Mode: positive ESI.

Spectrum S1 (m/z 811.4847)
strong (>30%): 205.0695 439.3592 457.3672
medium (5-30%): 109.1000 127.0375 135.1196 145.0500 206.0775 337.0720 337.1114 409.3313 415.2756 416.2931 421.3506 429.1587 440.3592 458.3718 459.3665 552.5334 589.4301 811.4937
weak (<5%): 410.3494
Likely formula C43H70O14 ([M+H]+, ion C43H71O14+). Likely class: Prenol lipids. (p = 0.89). RT = 4.7 min.
Peaks:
145.0500 C6H9O4+
205.0695 C8H13O6+
337.0720 C19H13O6+
337.1114 C13H21O10+
409.3313 C25H45O4+
421.3506 C23H49O6+
429.1587 C16H29O13+
457.3672 C30H49O3+
459.3665 C26H51O6+
589.4301 C32H61O9+

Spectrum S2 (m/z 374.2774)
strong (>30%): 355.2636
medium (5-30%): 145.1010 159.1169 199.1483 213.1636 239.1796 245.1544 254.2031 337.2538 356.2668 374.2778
Fragments with one fitting formula: 159.1169 C12H15+, 145.1010 C11H13+. No formula scored well. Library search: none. RT = 4.5 min

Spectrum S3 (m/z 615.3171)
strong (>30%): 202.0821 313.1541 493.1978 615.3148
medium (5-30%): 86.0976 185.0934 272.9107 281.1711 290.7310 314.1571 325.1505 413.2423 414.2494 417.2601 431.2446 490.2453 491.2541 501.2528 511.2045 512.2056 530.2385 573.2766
Likely formula C33H44N4O6 ([M+Na]+, ion C33H44N4NaO6+). This scan alone may not settle the call. (p = 0.82). RT = 4.6 min.
Peaks:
185.0934 C11H14NaO+
202.0821 C7H12N3O4+
414.2494 C25H33N3NaO+
512.2056 C29H31NNaO6+ (loss of C4H13N3)
615.3148 C33H44N4NaO6+ (precursor)
Candidates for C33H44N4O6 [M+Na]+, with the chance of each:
Urobilinogen, CCC1=C(C)C(Cc2[nH]c(Cc3[nH]c(CC4NC(=O)C(C)=C4CC)c(C)c3CCC(=O)O)c(CCC(=O)O)c2C)NC1=O: 0.37
CCC1=C(C)C(Cc2[nH]c(Cc3[nH]c(CC4NC(=O)C(CC)=C4C)c(C)c3CCC(=O)O)c(CCC(=O)O)c2C)NC1=O: 0.03
other: 0.60

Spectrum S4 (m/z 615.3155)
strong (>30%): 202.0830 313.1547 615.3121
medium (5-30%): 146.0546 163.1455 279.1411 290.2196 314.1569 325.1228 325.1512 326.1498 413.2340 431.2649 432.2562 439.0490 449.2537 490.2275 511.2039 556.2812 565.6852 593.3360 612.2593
Tentative composition C33H44N4NaO6+. (p = 0.68). RT = 4.7 min.
Peaks:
279.1411 C11H20N4NaO3+
290.2196 C15H29N3NaO+
325.1228 C23H17O2+
556.2812 C33H38N3O5+ (loss of H6NNaO)
615.3121 C33H44N4NaO6+ (precursor)
Candidates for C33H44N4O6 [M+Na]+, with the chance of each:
Urobilinogen, CCC1=C(C)C(Cc2[nH]c(Cc3[nH]c(CC4NC(=O)C(C)=C4CC)c(C)c3CCC(=O)O)c(CCC(=O)O)c2C)NC1=O: 0.46
CCC1=C(C)C(Cc2[nH]c(Cc3[nH]c(CC4NC(=O)C(CC)=C4C)c(C)c3CCC(=O)O)c(CCC(=O)O)c2C)NC1=O: 0.04
CCC=C(C)C(=CC1NC(Cc2[nH]c(C=C3NC(=O)C(C)=C3CC)c(C)c2CCC(=O)O)=C(CCC(=O)O)C1C)NC=O: 0.03
other: 0.47

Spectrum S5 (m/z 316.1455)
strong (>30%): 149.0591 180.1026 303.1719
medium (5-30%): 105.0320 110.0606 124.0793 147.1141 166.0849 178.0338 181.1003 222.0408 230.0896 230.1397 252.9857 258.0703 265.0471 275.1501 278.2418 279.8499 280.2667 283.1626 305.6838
[M+H]+ of C17H18FN3O2; best candidate, uncertain: 1-(4-fluorophenyl)-4-[(4-nitrophenyl)methyl]piperazine, O=[N+]([O-])c1ccc(CN2CCN(c3ccc(F)cc3)CC2)cc1. (p = 0.50). RT = 4.7 min.
Peaks:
105.0320 C5H3N3+•
149.0591 C9H9O2+ (loss of C8H10FN3)
180.1026 C10H14NO2+ (loss of C7H5FN2)
181.1003 C14H13+ (loss of C3H6FN3O2)
Candidates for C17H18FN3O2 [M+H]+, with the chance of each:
1-(4-fluorophenyl)-4-[(4-nitrophenyl)methyl]piperazine, O=[N+]([O-])c1ccc(CN2CCN(c3ccc(F)cc3)CC2)cc1: 0.50
other: 0.50

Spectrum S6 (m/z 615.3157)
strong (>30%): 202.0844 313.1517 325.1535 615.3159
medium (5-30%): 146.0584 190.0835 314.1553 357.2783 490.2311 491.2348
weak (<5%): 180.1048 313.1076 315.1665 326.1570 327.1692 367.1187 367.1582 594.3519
[M+Na]+ of C33H44N4O6; best candidate, uncertain: Urobilinogen, CCC1=C(C)C(Cc2[nH]c(Cc3[nH]c(CC4NC(=O)C(C)=C4CC)c(C)c3CCC(=O)O)c(CCC(=O)O)c2C)NC1=O. Likely class: Tetrapyrroles and derivatives. (p = 0.54). RT = 4.7 min.
Peaks:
190.0835 C9H13NNaO2+
202.0844 C10H13NNaO2+
357.2783 C24H37O2+
367.1187 C21H19O6+
367.1582 C14H24N4NaO6+
491.2348 C32H31N2O3+ (loss of CH13N2NaO3)
615.3159 C33H44N4NaO6+ (precursor)
Candidates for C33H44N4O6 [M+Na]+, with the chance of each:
Urobilinogen, CCC1=C(C)C(Cc2[nH]c(Cc3[nH]c(CC4NC(=O)C(C)=C4CC)c(C)c3CCC(=O)O)c(CCC(=O)O)c2C)NC1=O: 0.54
CCC1=C(C)C(Cc2[nH]c(Cc3[nH]c(CC4NC(=O)C(CC)=C4C)c(C)c3CCC(=O)O)c(CCC(=O)O)c2C)NC1=O: 0.16
other: 0.30

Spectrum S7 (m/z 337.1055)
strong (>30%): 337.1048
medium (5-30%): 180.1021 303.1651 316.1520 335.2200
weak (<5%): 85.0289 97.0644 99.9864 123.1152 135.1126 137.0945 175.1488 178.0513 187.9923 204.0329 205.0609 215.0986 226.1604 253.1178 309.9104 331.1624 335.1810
Composition C18H18NaO5+; not identified further. This ion alone may not settle the call. RT = 4.7 min

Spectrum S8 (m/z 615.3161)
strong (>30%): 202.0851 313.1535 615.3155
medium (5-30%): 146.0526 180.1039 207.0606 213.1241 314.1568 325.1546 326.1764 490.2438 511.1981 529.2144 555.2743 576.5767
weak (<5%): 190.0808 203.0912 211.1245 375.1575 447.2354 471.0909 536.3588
Likely formula C33H44N4O6 ([M+Na]+, ion C33H44N4NaO6+). Likely class: Tetrapyrroles and derivatives. (p = 0.79). RT = 4.6 min.
Peaks:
202.0851 C12H12NO2+
207.0606 C6H11N2O6+
326.1764 C20H24NO3+
447.2354 C24H32N4NaO3+ (loss of C9H12O3)
615.3155 C33H44N4NaO6+ (precursor)
Candidates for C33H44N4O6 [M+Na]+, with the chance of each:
Urobilinogen, CCC1=C(C)C(Cc2[nH]c(Cc3[nH]c(CC4NC(=O)C(C)=C4CC)c(C)c3CCC(=O)O)c(CCC(=O)O)c2C)NC1=O: 0.46
CCC1=C(C)C(Cc2[nH]c(Cc3[nH]c(CC4NC(=O)C(CC)=C4C)c(C)c3CCC(=O)O)c(CCC(=O)O)c2C)NC1=O: 0.04
other: 0.50

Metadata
Organism: Homo sapiens
Instrument: impact
Study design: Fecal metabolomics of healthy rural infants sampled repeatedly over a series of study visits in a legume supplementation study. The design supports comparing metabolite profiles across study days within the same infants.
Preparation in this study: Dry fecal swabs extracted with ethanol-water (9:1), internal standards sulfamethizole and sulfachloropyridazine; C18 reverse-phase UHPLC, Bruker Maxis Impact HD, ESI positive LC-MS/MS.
Material: feces
Extract: ethanol-water (9:1)
Method: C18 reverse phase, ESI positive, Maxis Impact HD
Time: day 12
Clinical group: healthy
Study: Malawi Legume Study
Keywords: Stool, metabolomics
